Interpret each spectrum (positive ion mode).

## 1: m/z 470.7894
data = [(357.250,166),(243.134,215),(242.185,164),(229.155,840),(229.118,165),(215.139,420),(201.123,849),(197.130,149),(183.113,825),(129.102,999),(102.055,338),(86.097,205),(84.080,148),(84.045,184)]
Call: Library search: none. Formula: undetermined. Small ions: 129.102 C6H13N2O+, 102.055 C4H8NO2+, 86.097 C5H12N+, 84.080 C5H10N+. Commonly read as 86.097 (leucine or isoleucine immonium), though other structures fit. Retention time: 244 s.

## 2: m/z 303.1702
data = [(299.047,125),(288.194,97),(257.126,96),(243.089,270,"C14H13NO3+•"),(234.079,88),(225.077,187),(216.072,97),(181.107,163),(180.103,999,"C10H14NO2+"),(164.072,94,"C9H10NO2+"),(138.091,120,"C8H12NO+"),(136.074,171),(124.076,288,"C7H10NO+"),(112.007,127)]
Call: Likely formula C17H22N2O3 ([M+H]+, ion C17H23N2O3+). Retention time: 245 s.

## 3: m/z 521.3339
data = [(340.259,38),(303.168,92),(296.167,54),(295.164,204),(228.178,64),(227.174,538),(200.184,71),(199.180,999,"C11H23N2O+"),(182.081,103,"C9H12NO3+"),(181.107,46),(180.103,500),(124.076,60,"C7H10NO+"),(87.101,57),(86.097,570,"C5H12N+")]
Call: Likely formula C27H44N4O6 ([M+H]+, ion C27H45N4O6+). This scan alone may not settle the call. Retention time: 249 s.

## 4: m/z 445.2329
data = [(445.229,52,"precursor"),(308.115,57),(268.173,109),(267.170,628,"C14H23N2O3+"),(262.111,36),(251.146,162),(250.144,999,"C14H20NO3+"),(216.101,37),(179.069,135,"C10H11O3+"),(157.102,49,"C12H13+"),(138.062,53),(137.060,544,"C8H9O2+"),(120.083,53),(72.081,87,"C4H10N+")]
Call: Tentatively JBIR-94, COc1cc(CCC(=O)NCCCCNC(=O)CCc2ccc(O)c(OC)c2)ccc1O (C24H32N2O6, [M+H]+). Retention time: 253 s.
Structure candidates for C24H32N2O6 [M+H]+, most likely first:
- JBIR-94, COc1cc(CCC(=O)NCCCCNC(=O)CCc2ccc(O)c(OC)c2)ccc1O, p=0.65
- other, p=0.35

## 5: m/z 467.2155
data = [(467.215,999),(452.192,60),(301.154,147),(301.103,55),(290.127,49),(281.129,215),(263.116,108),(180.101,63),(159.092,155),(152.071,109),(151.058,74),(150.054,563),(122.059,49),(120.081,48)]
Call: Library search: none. Formula: undetermined. Small ions: 159.092 C10H11N2+, 152.071 C8H10NO2+, 120.081 C8H10N+. Commonly read as 159.092 (tryptophan immonium), though other structures fit. Retention time: 253 s.

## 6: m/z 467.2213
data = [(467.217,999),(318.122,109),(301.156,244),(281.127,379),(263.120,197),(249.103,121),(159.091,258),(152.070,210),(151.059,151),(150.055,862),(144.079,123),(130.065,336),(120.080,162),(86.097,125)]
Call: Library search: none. Formula: undetermined. Small ions: 130.065 C9H8N+. Commonly read as 130.065 (indole methylene), though other structures fit. Retention time: 254 s.

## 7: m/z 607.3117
data = [(607.312,207,"precursor"),(483.232,80),(482.231,114,"C31H32NO4+"),(469.160,33),(467.244,40,"C28H35O6+"),(466.228,35),(465.226,53),(464.217,69,"C26H30N3O5+"),(451.141,43),(345.144,48,"C18H21N2O5+"),(344.172,265),(343.164,999,"C19H23N2O4+"),(229.154,39),(120.082,53)]
Call: Likely formula C33H42N4O7 ([M+H]+, ion C33H43N4O7+). Class: Tetrapyrroles and derivatives. Retention time: 254 s.

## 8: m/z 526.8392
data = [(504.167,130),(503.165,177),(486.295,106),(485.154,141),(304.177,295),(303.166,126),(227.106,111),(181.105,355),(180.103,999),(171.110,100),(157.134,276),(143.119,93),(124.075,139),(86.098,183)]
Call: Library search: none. Formula: undetermined. Small ions: 124.075 C7H10NO+. Retention time: 261 s.

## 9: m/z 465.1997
data = [(465.200,999,"precursor"),(450.174,30),(449.168,31,"C23H26N2NaO6+ (CH4 lost)"),(435.118,22),(344.173,110,"C19H24N2O4+•"),(322.072,33),(308.118,29),(307.109,44),(273.121,22,"C13H18N2NaO3+"),(266.863,22),(166.085,22,"C9H12NO2+"),(152.072,26,"C8H10NO2+"),(120.080,40,"C8H10N+"),(110.071,49)]
Call: Likely formula C24H30N2O6 ([M+Na]+, ion C24H30N2NaO6+). Class: Cinnamic acids and derivatives. This ion alone may not settle the call. Retention time: 264 s.

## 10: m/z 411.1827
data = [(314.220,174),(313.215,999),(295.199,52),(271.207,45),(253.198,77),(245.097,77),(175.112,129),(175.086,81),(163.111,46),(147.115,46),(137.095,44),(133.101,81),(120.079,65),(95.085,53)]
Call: Ion formula probably C21H31O6S+. This scan alone may not settle the call. Retention time: 267 s.

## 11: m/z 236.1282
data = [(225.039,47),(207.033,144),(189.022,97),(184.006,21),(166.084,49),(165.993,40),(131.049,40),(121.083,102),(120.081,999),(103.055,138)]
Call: Reads as calcium adduct ion (CaC8H21N4Na+). This scan alone may not settle the call. Retention time: 269 s.

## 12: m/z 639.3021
data = [(639.304,87,"precursor"),(623.297,59),(498.223,74,"C26H32N3O7+"),(470.228,79,"C25H32N3O6+"),(346.148,223),(345.144,999,"C18H21N2O5+"),(343.163,121,"C16H25NO7+•"),(301.157,59),(280.117,110,"C12H16N4O4+•"),(230.153,46),(229.154,375,"C11H21N2O3+"),(219.111,51),(206.081,59,"C11H12NO3+"),(180.102,50,"C10H14NO2+")]
Call: Likely formula C33H42N4O9 ([M+H]+, ion C33H43N4O9+). This scan alone may not settle the call. Retention time: 272 s.

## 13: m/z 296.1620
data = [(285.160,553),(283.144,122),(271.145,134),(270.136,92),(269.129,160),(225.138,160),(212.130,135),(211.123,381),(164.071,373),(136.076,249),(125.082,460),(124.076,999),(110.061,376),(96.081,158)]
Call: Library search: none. Formula: undetermined. Small ions: 136.076 C8H10NO+, 125.082 C5H9N4+, 124.076 C7H10NO+, 96.081 C6H10N+. Commonly read as 136.076 (tyrosine immonium), though other structures fit. Retention time: 274 s.

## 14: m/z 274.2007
data = [(257.192,63),(256.190,575,"C14H26NO3+ (H2O lost)"),(239.182,210),(238.180,999,"C14H24NO2+ (2 H2O lost)"),(210.186,81,"C13H24NO+ (CH2O2 + H2O lost)"),(166.159,145,"C11H20N+"),(149.132,97,"C11H17+"),(107.083,79),(105.072,58),(99.987,80),(97.066,56,"C6H9O+"),(95.085,49,"C7H11+"),(93.069,76,"C7H9+"),(81.070,81,"C6H9+")]
Call: Tentatively O=C(O)CCCCCCCCCCC(=O)NCCO or a related isomer (C14H27NO4, [M+H]+). Retention time: 277 s.
Structure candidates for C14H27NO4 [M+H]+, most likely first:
- O=C(O)CCCCCCCCCCC(=O)NCCO, p=0.60
- other, p=0.40

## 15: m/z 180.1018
data = [(180.101,230,"precursor"),(162.091,100,"C10H12NO+ (H2O lost)"),(134.096,64,"C9H12N+ (CH2O2 lost)"),(122.090,38),(121.088,548,"C8H11N+•"),(120.081,999,"C8H10N+ (C2H4O2 lost)"),(107.071,84),(106.065,259,"C7H8N+ (C3H6O2 lost)"),(97.968,21),(91.054,35)]
Call: Likely formula C10H13NO2 ([M+H]+, ion C10H14NO2+). Retention time: 285 s.

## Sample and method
Organism: Acinonyx jubatus
Acquired on: maXis
Preparation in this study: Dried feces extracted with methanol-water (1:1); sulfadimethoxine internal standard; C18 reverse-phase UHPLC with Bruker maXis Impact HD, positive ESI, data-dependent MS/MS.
This injection: material: feces; method: C18 positive ESI maXis; health: healthy; time: revert
Study: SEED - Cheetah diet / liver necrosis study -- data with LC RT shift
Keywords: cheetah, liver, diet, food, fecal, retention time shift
